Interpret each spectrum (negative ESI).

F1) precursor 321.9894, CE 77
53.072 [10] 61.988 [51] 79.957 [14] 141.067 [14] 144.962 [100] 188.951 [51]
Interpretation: Reads as inorganic or metal-containing ion. Confidence 0.80. RT = 1.7 min

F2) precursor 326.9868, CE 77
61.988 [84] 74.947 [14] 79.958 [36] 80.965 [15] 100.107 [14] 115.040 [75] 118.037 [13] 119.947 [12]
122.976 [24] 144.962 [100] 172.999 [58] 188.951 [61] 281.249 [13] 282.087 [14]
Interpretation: Reads as inorganic or metal-containing ion. A better scan would help confirm this. Confidence 0.78. RT = 1.7 min

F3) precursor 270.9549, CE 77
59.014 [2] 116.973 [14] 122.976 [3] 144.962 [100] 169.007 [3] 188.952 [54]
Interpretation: Reads as inorganic or metal-containing ion. Confidence 0.80. RT = 1.7 min

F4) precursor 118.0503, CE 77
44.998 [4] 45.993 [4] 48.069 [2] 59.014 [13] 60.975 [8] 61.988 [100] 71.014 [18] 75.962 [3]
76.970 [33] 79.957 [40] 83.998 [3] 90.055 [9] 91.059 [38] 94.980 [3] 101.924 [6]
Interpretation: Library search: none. No confident formula. Neutral losses: C4H8 to 61.988. By mass alone: 71.014 C3H3O2-, 59.014 C2H3O2-. The spectrum may be mixed. RT = 1.7 min

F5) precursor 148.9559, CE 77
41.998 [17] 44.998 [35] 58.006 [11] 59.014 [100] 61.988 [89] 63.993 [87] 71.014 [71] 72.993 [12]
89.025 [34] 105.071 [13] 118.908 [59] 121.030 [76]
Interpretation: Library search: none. No confident formula. By mass alone: 72.993 C2HO3-. RT = 1.7 min

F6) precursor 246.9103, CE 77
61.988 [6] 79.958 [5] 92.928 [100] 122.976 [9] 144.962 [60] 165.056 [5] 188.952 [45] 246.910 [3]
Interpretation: Reads as inorganic or metal-containing ion. Confidence 0.80. RT = 1.7 min

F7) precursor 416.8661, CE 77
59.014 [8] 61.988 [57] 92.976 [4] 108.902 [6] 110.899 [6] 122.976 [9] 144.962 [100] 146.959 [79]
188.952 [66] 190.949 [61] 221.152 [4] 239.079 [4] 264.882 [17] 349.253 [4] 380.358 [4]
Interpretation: Reads as inorganic or metal-containing ion. Confidence 0.80. RT = 1.7 min

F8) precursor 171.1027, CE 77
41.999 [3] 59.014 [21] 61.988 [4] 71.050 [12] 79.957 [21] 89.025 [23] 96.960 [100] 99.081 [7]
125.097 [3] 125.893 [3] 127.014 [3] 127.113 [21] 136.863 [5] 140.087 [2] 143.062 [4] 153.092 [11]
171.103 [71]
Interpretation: Ion formula probably C9H15O3-. The spectrum may be mixed. RT = 1.8 min

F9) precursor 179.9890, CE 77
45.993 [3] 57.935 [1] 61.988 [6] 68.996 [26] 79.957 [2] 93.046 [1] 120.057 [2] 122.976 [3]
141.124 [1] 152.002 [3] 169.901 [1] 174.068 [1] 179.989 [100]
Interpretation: Ion formula probably C3F6NO-. A better scan would help confirm this. Confidence 0.77. RT = 1.8 min.
Peak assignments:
- 179.989 = precursor
- 68.996 = CF3-

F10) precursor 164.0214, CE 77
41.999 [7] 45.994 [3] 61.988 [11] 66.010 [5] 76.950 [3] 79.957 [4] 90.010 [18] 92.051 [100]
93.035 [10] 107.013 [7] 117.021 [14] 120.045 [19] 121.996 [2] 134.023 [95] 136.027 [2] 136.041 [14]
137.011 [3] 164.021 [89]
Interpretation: Composition C5H2N5O2-; not identified further. RT = 1.8 min

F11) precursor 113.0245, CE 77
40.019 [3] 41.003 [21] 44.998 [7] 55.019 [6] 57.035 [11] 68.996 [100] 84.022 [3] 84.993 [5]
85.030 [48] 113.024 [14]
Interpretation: Composition C5H5O3-; not identified further. May be an in-source fragment. Some main peaks are unassigned, so the spectrum may be mixed. The spectrum may be mixed. RT = 1.9 min

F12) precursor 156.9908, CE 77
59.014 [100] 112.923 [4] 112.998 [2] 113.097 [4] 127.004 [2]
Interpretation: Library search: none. No confident formula. Neutral losses: H3PO4 to 59.014. By mass alone: 59.014 C2H3O2-. The spectrum may be mixed. RT = 1.9 min

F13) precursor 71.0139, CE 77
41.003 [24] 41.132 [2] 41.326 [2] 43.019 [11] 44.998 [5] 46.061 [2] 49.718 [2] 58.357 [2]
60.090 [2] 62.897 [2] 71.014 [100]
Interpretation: Composition C3H3O2-; not identified further. May be an in-source fragment. Confidence 0.99. RT = 1.9 min.
Peak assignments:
- 71.014 = precursor
- 44.998 = CHO2-
- 43.019 = C2H3O-
- 41.003 = C2HO-

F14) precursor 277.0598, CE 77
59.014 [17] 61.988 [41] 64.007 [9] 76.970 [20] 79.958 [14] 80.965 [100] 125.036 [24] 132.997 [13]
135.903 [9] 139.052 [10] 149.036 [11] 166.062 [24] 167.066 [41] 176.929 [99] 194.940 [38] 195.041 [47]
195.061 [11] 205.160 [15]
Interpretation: Composition C10H14ClN2O5-; not identified further. This ion alone may not settle the call. Some main peaks are unassigned, so the spectrum may be mixed. RT = 1.9 min

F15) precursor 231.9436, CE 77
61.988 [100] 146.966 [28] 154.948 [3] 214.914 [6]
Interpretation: Likely salt cluster ion: N3O9Na2-. Confidence 0.97. RT = 1.9 min

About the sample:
Sample origin: Mus musculus
Mass spectrometer: Thermo orbitrap exploris 240
Study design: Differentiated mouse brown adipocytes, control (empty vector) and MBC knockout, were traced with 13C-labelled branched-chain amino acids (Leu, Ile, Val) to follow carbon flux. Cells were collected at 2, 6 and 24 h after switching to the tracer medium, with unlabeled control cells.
Treatment: 13C-labelled BCAA (Leu, Ile, Val) tracer
Genotype: control (empty vector)
Material: differentiated brown adipocytes
Time: 2 h
This injection: Cell
Title: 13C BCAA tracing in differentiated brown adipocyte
